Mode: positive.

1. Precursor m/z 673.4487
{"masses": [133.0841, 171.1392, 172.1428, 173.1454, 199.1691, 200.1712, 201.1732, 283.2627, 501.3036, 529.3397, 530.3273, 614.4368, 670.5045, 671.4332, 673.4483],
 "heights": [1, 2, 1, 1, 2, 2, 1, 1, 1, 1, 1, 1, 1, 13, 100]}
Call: Tentative composition C34H66NaO11+. Another ion of the same compound would help confirm this. Observed at 357 s.

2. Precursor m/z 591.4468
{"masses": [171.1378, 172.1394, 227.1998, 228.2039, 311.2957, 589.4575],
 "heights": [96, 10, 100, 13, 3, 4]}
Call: Likely CCCCCCCCCCCC(=O)OCCOCCOCCOCCOCCOCCOC(=O)CCCCCCC or a close isomer (C32H62O9, [M+H]+). Observed at 410 s.
Peak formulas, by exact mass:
- m/z 171.1378 C10H19O2+
- m/z 227.1998 C14H27O2+
Chance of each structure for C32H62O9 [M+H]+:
- CCCCCCCCCCCC(=O)OCCOCCOCCOCCOCCOCCOC(=O)CCCCCCC (0.73)
- CCCCCCCCCCCC(=O)OCCOCCOCCOCCOCCOCCOC(=O)C(CC)CCCC (0.03)
- something else (0.24)

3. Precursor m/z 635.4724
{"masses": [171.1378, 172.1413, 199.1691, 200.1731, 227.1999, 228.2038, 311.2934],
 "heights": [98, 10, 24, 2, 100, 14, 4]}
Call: Tentatively CCCCCCCCCCCC(=O)OCCOCCOCCOCCOCCOCCOCCOC(=O)CCCCCCC or a related isomer (C34H66O10, [M+H]+). Observed at 398 s.
Peak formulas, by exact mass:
- m/z 171.1378 C10H19O2+
- m/z 199.1691 C12H23O2+
- m/z 227.1999 C14H27O2+
Chance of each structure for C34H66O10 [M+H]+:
- CCCCCCCCCCCC(=O)OCCOCCOCCOCCOCCOCCOCCOC(=O)CCCCCCC (0.69)
- something else (0.31)

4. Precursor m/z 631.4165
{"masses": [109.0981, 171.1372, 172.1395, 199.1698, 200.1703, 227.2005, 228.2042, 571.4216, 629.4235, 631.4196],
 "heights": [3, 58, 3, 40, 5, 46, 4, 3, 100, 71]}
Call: Tentative composition C32H64KO9+. Another ion of the same compound would help confirm this. Observed at 397 s.

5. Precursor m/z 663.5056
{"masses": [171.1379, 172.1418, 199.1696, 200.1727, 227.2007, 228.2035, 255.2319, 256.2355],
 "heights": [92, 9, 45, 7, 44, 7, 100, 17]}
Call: Tentative composition C36H71O10+. Another ion of the same compound would help confirm this. Observed at 433 s.
Peak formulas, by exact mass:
- m/z 171.1379 C10H19O2+
- m/z 199.1696 C12H23O2+
- m/z 227.2007 C14H27O2+
- m/z 255.2319 C16H31O2+

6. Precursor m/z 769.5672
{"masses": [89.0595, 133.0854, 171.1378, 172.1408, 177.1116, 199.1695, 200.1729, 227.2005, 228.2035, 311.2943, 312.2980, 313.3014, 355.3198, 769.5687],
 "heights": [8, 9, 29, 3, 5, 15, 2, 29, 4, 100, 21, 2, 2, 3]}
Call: Tentative composition C40H81O13+. Observed at 375 s.
Peak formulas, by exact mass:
- m/z 89.0595 C4H9O2+
- m/z 133.0854 C6H13O3+
- m/z 171.1378 C10H19O2+
- m/z 177.1116 C8H17O4+
- m/z 199.1695 C12H23O2+
- m/z 227.2005 C14H27O2+
- m/z 311.2943 C20H39O2+
- m/z 769.5687 precursor

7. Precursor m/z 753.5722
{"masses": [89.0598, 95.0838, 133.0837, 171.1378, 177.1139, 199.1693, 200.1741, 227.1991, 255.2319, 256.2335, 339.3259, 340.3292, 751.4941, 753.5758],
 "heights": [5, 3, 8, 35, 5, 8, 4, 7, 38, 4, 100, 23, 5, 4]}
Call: Tentative composition C40H81O12+. Another ion of the same compound would help confirm this. Observed at 420 s.
Peak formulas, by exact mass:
- m/z 89.0598 C4H9O2+
- m/z 171.1378 C10H19O2+
- m/z 199.1693 C12H23O2+
- m/z 227.1991 C14H27O2+
- m/z 255.2319 C16H31O2+
- m/z 339.3259 C22H43O2+
- m/z 753.5758 precursor

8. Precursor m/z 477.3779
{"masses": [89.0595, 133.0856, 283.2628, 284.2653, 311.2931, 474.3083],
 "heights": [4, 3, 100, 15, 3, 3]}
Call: Tentatively CCCCCCCCCCCCCCCC(=O)OCCOCCOCCOCCOCCO or a related isomer (C26H52O7, [M+H]+). Observed at 367 s.
Peak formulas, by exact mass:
- m/z 283.2628 C18H35O2+
Chance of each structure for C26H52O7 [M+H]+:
- CCCCCCCCCCCCCCCC(=O)OCCOCCOCCOCCOCCO (0.67)
- something else (0.33)

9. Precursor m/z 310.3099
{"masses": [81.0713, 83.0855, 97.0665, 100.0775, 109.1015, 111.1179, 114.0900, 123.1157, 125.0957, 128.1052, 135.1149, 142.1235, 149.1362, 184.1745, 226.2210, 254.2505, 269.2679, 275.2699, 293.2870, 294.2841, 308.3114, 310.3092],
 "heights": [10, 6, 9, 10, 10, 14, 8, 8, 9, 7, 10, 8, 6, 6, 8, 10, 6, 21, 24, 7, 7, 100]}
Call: Ion formula C20H40NO+; adduct and structure open. Observed at 411 s.

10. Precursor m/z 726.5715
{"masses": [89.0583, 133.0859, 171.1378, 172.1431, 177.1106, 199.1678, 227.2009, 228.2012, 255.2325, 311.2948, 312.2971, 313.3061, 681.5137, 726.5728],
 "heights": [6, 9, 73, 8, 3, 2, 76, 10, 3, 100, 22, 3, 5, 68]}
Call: Ion C38H80NO11+, likely [M+NH4]+ of C38H76O11; structure open. Observed at 387 s.
Peak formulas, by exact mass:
- m/z 171.1378 C10H19O2+
- m/z 227.2009 C14H27O2+
- m/z 681.5137 C36H73O11+ loss of C2H7N
- m/z 726.5728 precursor
Chance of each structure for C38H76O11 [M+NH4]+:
- CCCCCCCCCCCCCCCCCC(=O)OCCOCCOCCOCCOCCOCCOCCOCCOCCOCC (0.49)
- CCCCCCCCCCCCOCCOCCOCCOCCOCCOCCOCCOCCOCCOC(=O)CCCCCCC (0.10)
- CCCCCCCCC=CCCCCCCCCOCCOCCOCCOCCOCCOCCOCCOCCOCCOCCO (0.09)
- CCCCCCCCCCCC(=O)OCCOCCOCCOCCOCCOCCOCCOCCOCCOCCCCCCCC (0.03)
- something else (0.29)

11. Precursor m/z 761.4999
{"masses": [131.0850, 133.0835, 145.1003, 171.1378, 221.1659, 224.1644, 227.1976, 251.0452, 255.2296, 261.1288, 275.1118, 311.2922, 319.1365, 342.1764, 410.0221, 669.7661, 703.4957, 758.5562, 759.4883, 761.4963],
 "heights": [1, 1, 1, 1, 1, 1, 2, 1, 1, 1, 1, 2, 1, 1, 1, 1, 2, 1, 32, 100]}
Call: Tentative composition C38H74NaO13+. Another ion of the same compound would help confirm this. Observed at 383 s.

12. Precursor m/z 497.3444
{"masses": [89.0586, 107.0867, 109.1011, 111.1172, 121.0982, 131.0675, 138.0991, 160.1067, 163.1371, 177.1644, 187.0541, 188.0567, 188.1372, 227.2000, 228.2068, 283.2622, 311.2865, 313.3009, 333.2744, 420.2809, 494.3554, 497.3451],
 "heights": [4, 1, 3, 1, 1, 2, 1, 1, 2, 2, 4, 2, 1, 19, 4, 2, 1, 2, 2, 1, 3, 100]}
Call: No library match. Formula: undetermined. Small ions: 109.1011 C8H13+. Observed at 411 s.

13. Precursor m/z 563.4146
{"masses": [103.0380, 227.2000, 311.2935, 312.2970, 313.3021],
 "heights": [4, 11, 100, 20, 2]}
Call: Likely CCCCCCCCCCCCCCCCCC(=O)OCCOCCOCCOCCOCCOCC(=O)O or a close isomer (C30H58O9, [M+H]+). Observed at 397 s.
Peak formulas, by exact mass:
- m/z 103.0380 C4H7O3+
- m/z 227.2000 C14H27O2+
- m/z 311.2935 C20H39O2+
Chance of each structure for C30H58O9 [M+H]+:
- CCCCCCCCCCCCCCCCCC(=O)OCCOCCOCCOCCOCCOCC(=O)O (0.72)
- something else (0.28)

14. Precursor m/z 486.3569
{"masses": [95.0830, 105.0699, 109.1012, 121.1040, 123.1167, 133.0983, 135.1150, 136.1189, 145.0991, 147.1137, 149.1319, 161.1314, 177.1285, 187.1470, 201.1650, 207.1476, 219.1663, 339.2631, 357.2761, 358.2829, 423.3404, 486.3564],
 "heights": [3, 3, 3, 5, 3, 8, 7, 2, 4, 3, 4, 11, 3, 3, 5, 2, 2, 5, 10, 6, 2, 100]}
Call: Tentative composition C30H48NO4+. Observed at 397 s.

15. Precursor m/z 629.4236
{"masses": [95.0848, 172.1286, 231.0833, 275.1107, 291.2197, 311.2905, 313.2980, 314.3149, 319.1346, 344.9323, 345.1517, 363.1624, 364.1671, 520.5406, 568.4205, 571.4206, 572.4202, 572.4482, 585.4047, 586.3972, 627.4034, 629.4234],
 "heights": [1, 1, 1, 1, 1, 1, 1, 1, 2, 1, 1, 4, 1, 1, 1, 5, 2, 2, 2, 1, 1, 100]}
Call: Tentative composition C32H62NaO10+. Observed at 395 s.

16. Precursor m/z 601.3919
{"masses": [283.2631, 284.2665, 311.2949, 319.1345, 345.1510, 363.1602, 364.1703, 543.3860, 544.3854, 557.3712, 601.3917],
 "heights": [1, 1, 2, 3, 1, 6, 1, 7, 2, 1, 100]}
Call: Likely CCCCCCCCCCCCCCCC(=O)OCCOCCOCCOCCOCCOCCOCC(=O)O or a close isomer (C30H58O10, [M+Na]+). Observed at 354 s.
Peak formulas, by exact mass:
- m/z 283.2631 C18H35O2+
- m/z 319.1345 C12H24NaO8+
- m/z 345.1510 C14H26NaO8+
- m/z 363.1602 C14H28NaO9+
- m/z 601.3917 precursor
Chance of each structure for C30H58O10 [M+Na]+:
- CCCCCCCCCCCCCCCC(=O)OCCOCCOCCOCCOCCOCCOCC(=O)O (0.74)
- something else (0.26)

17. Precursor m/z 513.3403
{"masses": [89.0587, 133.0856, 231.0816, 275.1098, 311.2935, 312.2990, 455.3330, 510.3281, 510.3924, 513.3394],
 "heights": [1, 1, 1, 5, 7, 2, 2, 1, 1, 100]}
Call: Tentatively CCCCCCCCCCCCCCCC(=O)OCCOCCOCCOCCOCC(=O)O or a related isomer (C26H50O8, [M+Na]+). Observed at 363 s.
Peak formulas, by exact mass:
- m/z 89.0587 C4H9O2+
- m/z 133.0856 C6H13O3+
- m/z 275.1098 C10H20NaO7+
- m/z 311.2935 C20H39O2+
- m/z 455.3330 C24H48NaO6+ loss of C2H2O2
- m/z 513.3394 precursor

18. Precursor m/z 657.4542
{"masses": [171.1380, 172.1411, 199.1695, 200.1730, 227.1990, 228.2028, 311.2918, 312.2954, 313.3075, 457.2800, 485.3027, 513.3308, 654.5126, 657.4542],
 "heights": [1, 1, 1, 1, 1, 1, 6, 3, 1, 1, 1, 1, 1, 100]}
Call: Tentative composition C34H66NaO10+. Another ion of the same compound would help confirm this. Observed at 397 s.

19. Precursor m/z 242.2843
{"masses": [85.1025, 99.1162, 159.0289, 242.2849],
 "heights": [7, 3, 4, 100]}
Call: Ion formula C16H36N+; adduct and structure open. Observed at 348 s.

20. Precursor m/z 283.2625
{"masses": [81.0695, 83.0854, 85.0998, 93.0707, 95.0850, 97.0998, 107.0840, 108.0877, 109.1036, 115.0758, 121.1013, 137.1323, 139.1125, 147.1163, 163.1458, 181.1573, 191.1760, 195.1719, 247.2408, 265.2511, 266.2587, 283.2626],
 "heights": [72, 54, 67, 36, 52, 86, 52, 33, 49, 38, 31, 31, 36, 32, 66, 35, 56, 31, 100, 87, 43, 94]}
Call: Ion formula C18H35O2+; adduct and structure open. Observed at 410 s.

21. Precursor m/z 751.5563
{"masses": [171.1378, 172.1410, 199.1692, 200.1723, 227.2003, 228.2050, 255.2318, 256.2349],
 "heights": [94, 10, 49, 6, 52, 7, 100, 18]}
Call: Tentative composition C40H79O12+. Observed at 417 s.
Peak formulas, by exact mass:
- m/z 171.1378 C10H19O2+
- m/z 199.1692 C12H23O2+
- m/z 227.2003 C14H27O2+
- m/z 255.2318 C16H31O2+
Chance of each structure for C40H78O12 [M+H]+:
- CCCCCCCCCCCCCC(=O)OCCOCCOCCOCCOCCOCCOCCOCCOCCOC(=O)CCCCCCC (in silico) (0.23)
- something else (0.77)

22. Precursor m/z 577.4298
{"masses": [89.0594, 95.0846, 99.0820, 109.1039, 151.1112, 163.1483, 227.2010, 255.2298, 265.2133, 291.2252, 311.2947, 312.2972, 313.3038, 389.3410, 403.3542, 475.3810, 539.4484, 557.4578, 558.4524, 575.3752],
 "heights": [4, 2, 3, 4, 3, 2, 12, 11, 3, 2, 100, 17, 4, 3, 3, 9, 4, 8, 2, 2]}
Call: Ion C31H61O9+, likely [M+H]+ of C31H60O9; structure open. Observed at 427 s.

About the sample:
Source: Homo sapiens
Instrument: maXis
Method: maXis QTOF LC-MS
Treatment: diet with fewer than 10 types of plants
Study: American Gut Project - Subset of High vs Low Plant Eaters - MZmine Processing for FBMN
Tags: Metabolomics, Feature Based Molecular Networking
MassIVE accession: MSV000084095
